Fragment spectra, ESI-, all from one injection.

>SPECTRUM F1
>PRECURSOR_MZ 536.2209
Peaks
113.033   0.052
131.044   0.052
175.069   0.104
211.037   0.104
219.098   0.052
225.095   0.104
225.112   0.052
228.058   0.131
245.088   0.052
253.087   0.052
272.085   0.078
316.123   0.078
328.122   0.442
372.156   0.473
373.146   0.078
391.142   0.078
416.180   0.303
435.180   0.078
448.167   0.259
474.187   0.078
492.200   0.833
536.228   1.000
Candidate ion formulas, none certain: C25H34N3O10-, score 0.14. RT 6.9 min.

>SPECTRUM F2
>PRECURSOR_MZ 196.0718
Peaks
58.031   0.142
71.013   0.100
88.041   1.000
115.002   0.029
Candidate ion formulas, none certain: C8H10N3O3-, score 0.39. Fragments with one fitting formula: 88.041 C3H6NO2-, 71.013 C3H3O2-. The spectrum may be mixed. RT 6.7 min.

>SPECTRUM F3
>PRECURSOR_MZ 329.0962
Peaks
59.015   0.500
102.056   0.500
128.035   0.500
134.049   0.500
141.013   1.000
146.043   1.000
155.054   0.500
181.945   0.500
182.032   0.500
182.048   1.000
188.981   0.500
Tentative composition C11H18N2NaO8-. Another ion of the same compound would help confirm this. RT 6.9 min.

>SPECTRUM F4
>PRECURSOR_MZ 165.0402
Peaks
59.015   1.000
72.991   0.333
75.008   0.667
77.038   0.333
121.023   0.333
Tentative composition C5H9O6-. Estimated probability 0.84. RT 6.8 min.
Assigned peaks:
- 59.015 = C2H3O2-
- 75.008 = C2H3O3- (C3H6O3 lost)

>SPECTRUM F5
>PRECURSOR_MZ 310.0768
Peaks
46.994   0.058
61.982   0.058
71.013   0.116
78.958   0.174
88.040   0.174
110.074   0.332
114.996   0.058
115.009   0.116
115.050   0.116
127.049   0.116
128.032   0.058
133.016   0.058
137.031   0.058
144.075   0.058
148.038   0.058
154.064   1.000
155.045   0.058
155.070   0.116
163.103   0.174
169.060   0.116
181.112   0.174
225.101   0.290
Fragments with one fitting formula: 115.050 C4H7N2O2-, 88.040 C3H6NO2-, 71.013 C3H3O2-. RT 6.9 min.

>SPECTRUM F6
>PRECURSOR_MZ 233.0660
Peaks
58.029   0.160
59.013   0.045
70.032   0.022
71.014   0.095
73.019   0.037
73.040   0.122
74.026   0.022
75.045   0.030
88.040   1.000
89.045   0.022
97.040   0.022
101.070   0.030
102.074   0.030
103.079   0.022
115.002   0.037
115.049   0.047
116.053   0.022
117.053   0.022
Likely formula C8H12N4O3 ([M+Na-2H]-, ion C8H10N4NaO3-). Another ion of the same compound would help confirm this. Estimated probability 0.72. RT 6.7 min.
Assigned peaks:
- 58.029 = C2H4NO-
- 59.013 = C2H3O2-
- 71.014 = C3H3O2-
- 73.040 = C2H5N2O-
- 88.040 = C3H6NO2-

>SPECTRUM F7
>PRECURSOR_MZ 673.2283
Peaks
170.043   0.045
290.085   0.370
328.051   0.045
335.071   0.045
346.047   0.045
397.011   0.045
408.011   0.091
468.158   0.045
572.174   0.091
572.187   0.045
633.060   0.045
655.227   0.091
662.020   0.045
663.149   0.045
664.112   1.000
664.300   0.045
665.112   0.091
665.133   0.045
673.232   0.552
Tentative composition C25H41N2O19-. This scan alone may not settle the call. RT 6.8 min.

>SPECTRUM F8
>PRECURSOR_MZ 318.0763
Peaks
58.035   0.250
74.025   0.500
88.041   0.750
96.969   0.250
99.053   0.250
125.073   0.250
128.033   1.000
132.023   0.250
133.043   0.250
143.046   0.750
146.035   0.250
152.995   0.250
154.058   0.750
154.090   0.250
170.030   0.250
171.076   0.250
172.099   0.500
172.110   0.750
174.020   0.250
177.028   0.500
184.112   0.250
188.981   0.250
Fragments with one fitting formula: 88.041 C3H6NO2-, 74.025 C2H4NO2-. RT 6.7 min.

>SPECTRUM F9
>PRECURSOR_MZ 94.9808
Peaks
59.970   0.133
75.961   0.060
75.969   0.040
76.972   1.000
The ion is CH3O3S-. This scan alone may not settle the call. RT 6.8 min.

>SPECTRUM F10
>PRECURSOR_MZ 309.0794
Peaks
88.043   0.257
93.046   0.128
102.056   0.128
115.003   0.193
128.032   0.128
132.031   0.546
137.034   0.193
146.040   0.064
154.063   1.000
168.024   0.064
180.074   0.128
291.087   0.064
Fragments with one fitting formula: 115.003 C4H3O4-, 102.056 C4H8NO2-. RT 6.8 min.

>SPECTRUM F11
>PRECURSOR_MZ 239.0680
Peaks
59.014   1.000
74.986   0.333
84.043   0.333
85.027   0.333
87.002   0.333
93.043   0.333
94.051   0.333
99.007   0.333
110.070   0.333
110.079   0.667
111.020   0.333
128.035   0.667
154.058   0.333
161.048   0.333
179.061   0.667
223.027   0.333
Tentative composition C10H11N2O5-. Another ion of the same compound would help confirm this. RT 6.7 min.

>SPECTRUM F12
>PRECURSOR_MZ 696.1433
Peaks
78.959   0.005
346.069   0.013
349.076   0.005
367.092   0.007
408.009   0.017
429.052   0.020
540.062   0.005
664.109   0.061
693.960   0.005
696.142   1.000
Candidate ion formulas, none certain: C29H30NO19-, score 0.74. If right, neutral C29H31NO19, [M-H]-. Assuming C29H30NO19-: fragments: 664.109 C28H26NO18-, 540.062 C21H18NO16-, 429.052 C13H17O16-, 349.076 C13H17O11-. RT 6.8 min.

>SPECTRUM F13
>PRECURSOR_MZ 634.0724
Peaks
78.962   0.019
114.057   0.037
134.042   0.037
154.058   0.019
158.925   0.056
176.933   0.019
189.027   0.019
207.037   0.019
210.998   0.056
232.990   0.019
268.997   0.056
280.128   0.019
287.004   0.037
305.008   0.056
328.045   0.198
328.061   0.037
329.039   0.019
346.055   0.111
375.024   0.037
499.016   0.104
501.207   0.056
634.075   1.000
Tentative composition C19H22N7O14P2-. Estimated probability 0.57. RT 6.9 min.
Ranked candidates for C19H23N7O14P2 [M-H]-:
- Nc1ncnc2c1ncn2C1OC(COP(=O)=O)C(OP(=O)(O)OCC2OC(n3ccc(=O)[nH]c3=O)C(O)C2O)C1O, p=0.06
- Nc1ncnc2c1ncn2C1OC(COCC2OC(n3cccnc3=O)C(O)C2OP(=O)(O)O)C(O)=C1OP(=O)(O)O, p=0.05
- Nc1ncnc2c1ncn2C1OC(CO)C(OP(=O)(O)OCC2OC(n3ccc(O)nc3=O)=CC2OP(=O)(O)O)C1O (in silico), p=0.05
- something else, p=0.84

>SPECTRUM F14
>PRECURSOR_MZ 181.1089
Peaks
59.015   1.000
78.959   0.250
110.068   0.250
Tentative composition C8H13N4O-. This scan alone may not settle the call. Some main peaks are unassigned, so the spectrum may be mixed. The spectrum may be mixed. RT 6.9 min.

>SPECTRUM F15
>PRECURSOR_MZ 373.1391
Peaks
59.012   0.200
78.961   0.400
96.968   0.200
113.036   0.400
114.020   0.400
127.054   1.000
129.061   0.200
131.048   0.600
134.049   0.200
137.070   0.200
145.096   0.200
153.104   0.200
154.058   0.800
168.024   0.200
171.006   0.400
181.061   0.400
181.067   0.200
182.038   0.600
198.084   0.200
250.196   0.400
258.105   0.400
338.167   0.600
Fragments with one fitting formula: 153.104 C8H13N2O-, 114.020 C4H4NO3-. RT 6.9 min.

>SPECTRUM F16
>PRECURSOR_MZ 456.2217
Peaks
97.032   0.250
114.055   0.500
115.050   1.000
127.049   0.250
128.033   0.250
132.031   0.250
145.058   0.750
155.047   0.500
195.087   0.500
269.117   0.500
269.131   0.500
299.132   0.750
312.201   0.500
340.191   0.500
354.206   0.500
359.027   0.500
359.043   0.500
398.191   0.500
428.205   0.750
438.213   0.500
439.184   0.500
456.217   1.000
Fragments with one fitting formula: 115.050 C4H7N2O2-. RT 6.8 min.

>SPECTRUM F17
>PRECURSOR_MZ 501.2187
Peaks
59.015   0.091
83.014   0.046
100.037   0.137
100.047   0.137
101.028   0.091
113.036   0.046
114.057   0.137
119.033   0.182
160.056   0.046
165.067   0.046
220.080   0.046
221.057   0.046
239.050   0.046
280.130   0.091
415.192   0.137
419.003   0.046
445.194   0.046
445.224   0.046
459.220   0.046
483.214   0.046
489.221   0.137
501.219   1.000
Fragments with one fitting formula: 83.014 C4H3O2-, 59.015 C2H3O2-. RT 6.9 min.

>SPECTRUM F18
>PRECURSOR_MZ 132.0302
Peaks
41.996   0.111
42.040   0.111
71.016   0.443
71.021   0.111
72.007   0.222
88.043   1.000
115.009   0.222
The ion is C4H6NO4-. This scan alone may not settle the call. Some main peaks are unassigned, so the spectrum may be mixed. RT 6.8 min.

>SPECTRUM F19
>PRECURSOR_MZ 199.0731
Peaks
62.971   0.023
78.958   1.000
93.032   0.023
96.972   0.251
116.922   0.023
The ion is C8H11N2O4-. Another ion of the same compound would help confirm this. Some main peaks are unassigned, so the spectrum may be mixed. RT 6.9 min.

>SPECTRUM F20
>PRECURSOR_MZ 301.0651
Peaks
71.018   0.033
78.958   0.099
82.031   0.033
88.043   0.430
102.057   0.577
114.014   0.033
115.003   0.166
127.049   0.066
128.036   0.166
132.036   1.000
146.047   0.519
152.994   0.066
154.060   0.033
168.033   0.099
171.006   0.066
Fragments with one fitting formula: 115.003 C4H3O4-, 102.057 C4H8NO2-. RT 6.8 min.

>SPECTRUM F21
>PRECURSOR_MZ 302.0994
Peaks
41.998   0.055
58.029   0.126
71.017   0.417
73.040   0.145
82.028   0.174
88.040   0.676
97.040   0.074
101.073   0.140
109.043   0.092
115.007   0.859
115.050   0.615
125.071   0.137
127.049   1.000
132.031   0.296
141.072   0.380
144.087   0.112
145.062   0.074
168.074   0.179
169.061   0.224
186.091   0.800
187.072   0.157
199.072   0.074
The ion is C11H16N3O7-. RT 6.8 min.

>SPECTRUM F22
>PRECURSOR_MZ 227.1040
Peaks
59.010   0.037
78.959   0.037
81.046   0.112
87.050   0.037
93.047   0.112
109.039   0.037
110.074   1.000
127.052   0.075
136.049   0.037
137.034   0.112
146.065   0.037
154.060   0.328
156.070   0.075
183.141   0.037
Losses from the precursor: C6H10O4 to 81.046. Fragments with one fitting formula: 81.046 C4H5N2-. RT 6.9 min.

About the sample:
Organism or sample type: Homo sapiens
Mass spectrometer: ABI Sciex 6600 TripleTOF
Genotype: circLARP2 knockout
Strain: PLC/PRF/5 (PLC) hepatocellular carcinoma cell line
Material: Cultured cells
Run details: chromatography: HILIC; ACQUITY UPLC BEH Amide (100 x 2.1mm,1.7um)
Project: A Mammalian Conserved Circular RNA CircLARP2 Regulates Hepatocellular Carcinoma Metastasis and Lipid Metabolism (Part 1)
